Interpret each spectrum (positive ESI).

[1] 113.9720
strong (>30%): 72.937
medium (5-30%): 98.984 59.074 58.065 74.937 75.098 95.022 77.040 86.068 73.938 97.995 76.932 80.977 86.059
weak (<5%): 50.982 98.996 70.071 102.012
Likely inorganic or metal-containing ion. Estimated probability 0.80. Retention 0.3 min.

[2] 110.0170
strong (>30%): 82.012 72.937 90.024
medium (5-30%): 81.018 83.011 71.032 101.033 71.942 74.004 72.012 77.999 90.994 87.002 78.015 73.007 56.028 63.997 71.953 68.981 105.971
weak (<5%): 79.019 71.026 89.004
Likely inorganic or metal-containing ion. A better scan would help confirm this. Estimated probability 0.78. Retention 0.4 min.

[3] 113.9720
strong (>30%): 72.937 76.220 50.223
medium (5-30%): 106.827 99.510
Likely inorganic or metal-containing ion. A better scan would help confirm this. Estimated probability 0.78. Retention 0.4 min.

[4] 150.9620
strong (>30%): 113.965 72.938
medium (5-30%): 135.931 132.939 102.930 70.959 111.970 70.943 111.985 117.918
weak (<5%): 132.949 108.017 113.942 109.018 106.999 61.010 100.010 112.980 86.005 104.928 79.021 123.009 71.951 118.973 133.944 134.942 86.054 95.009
Likely inorganic or metal-containing ion. Estimated probability 0.80. Retention 0.6 min.

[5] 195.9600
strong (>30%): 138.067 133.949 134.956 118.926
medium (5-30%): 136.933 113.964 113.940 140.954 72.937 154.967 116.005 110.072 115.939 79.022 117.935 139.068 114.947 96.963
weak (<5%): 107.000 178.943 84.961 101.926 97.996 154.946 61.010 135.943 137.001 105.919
Likely inorganic or metal-containing ion. Estimated probability 0.80. Retention 0.7 min.

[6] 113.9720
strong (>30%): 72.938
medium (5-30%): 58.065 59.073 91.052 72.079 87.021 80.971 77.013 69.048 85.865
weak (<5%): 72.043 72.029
Likely inorganic or metal-containing ion. A better scan would help confirm this. Estimated probability 0.78. Retention 1.4 min.

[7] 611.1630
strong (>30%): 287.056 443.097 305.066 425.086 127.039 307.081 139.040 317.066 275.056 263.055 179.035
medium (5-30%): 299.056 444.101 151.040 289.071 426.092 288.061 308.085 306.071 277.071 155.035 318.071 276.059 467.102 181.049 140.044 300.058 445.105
Tentative composition C27H31O16+. A better scan would help confirm this. Estimated probability 0.88. Retention 1.6 min.
Assigned peaks: 443.097 C22H19O10+ | 317.066 C16H13O7+ | 307.081 C15H15O7+ | 305.066 C15H13O7+ | 299.056 C16H11O6+ | 289.071 C15H13O6+ | 287.056 C15H11O6+ | 277.071 C14H13O6+ | 275.056 C14H11O6+ | 263.055 C13H11O6+ | 181.049 C9H9O4+ | 179.035 C9H7O4+ | 155.035 C7H7O4+ | 151.040 C8H7O3+ | 139.040 C7H7O3+ | 127.039 C6H7O3+

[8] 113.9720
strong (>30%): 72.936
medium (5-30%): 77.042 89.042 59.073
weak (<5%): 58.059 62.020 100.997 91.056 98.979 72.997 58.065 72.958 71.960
Likely inorganic or metal-containing ion. Estimated probability 0.80. Retention 1.8 min.

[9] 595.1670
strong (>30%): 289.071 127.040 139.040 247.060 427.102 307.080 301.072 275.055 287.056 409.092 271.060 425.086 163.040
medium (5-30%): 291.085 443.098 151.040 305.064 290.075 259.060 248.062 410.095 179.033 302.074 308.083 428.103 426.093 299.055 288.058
Tentative composition C27H31O15+. A better scan would help confirm this. Estimated probability 0.77. Retention 1.9 min.
Candidates for C27H31O15 [M]+, with the chance of each: Cyanidin-3-O-rutinoside, CC1OC(OCC2OC(Oc3cc4c(O)cc(O)cc4[o+]c3-c3ccc(O)c(O)c3)C(O)C(O)C2O)C(O)C(O)C1O, p=0.24 | other, p=0.76
Assigned peaks: 443.098 C22H19O10+ | 427.102 C22H19O9+ | 307.080 C15H15O7+ | 305.064 C15H13O7+ | 301.072 C16H13O6+ | 299.055 C16H11O6+ | 291.085 C15H15O6+ | 289.071 C15H13O6+ | 287.056 C15H11O6+ | 275.055 C14H11O6+ | 271.060 C15H11O5+ | 259.060 C14H11O5+ | 247.060 C13H11O5+ | 179.033 C9H7O4+ | 163.040 C9H7O3+ | 151.040 C8H7O3+ | 139.040 C7H7O3+ | 127.040 C6H7O3+

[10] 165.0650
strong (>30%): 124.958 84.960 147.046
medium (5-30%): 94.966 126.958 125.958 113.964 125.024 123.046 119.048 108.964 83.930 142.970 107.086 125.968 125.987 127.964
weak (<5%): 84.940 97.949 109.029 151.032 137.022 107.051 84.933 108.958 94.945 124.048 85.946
Likely inorganic or metal-containing ion. A better scan would help confirm this. Estimated probability 0.73. Retention 2.9 min.

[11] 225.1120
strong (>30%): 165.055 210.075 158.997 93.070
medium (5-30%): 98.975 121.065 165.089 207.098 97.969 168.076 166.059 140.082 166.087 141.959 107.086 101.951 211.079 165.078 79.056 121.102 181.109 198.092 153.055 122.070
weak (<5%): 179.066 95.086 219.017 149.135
Tentative composition C12H17O4+. A better scan would help confirm this. Retention 3.1 min.

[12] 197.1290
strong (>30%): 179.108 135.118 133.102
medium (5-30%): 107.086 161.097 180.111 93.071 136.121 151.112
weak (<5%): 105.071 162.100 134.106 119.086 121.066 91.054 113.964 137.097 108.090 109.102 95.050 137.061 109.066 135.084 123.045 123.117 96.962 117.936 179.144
Tentative composition C10H17N2O2+. Retention 3.3 min.

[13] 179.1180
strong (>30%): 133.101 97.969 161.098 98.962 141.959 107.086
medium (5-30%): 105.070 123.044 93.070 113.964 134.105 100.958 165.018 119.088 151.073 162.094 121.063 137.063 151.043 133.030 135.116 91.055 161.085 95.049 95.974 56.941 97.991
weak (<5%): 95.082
The ion is C10H15N2O+. Retention 3.3 min.

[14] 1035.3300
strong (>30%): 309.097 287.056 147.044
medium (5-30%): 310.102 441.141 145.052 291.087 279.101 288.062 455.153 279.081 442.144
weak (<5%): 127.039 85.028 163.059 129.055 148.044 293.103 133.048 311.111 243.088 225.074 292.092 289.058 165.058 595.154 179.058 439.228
Tentative composition C48H59O25+. Estimated probability 0.65. Retention 3.7 min.
Assigned peaks: 455.153 C21H27O11+ | 309.097 C15H17O7+ | 291.087 C15H15O6+ | 287.056 C15H11O6+ | 279.101 C18H15O3+ | 279.081 C21H11O+ | 147.044 C9H7O2+ | 127.039 C6H7O3+ | 85.028 C4H5O2+

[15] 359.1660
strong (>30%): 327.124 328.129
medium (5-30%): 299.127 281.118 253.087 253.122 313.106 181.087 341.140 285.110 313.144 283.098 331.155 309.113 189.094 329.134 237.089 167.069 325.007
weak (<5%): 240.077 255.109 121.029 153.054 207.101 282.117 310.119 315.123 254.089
Likely metal adduct ion. Estimated probability 0.54. Retention 3.9 min.

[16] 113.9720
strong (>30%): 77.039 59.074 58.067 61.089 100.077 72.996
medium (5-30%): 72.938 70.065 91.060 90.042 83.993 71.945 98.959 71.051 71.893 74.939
Likely inorganic or metal-containing ion. A better scan would help confirm this. Estimated probability 0.78. Retention 4.1 min.

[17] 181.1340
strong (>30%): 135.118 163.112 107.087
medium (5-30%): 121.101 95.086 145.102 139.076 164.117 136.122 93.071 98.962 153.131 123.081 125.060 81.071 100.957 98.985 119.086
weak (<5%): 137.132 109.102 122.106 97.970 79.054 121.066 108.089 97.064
Tentative composition C10H17N2O+. Another ion of the same compound would help confirm this. Retention 5.2 min.

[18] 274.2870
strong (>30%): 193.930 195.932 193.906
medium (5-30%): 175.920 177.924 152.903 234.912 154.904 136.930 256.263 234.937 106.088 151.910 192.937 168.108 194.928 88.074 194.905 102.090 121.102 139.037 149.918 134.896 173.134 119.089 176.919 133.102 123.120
Likely inorganic or metal-containing ion. Estimated probability 0.80. Retention 5.4 min.

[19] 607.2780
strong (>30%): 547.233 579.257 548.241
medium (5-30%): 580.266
Likely siloxane background ion. A better scan would help confirm this. Estimated probability 0.93. Retention 9.1 min.

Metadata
Sample origin: Camellia sinensis
Sample metadata: material: green tea
Study: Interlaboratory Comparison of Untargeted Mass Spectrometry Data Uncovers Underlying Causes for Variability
Keywords: natural products, green tea, comparison
MassIVE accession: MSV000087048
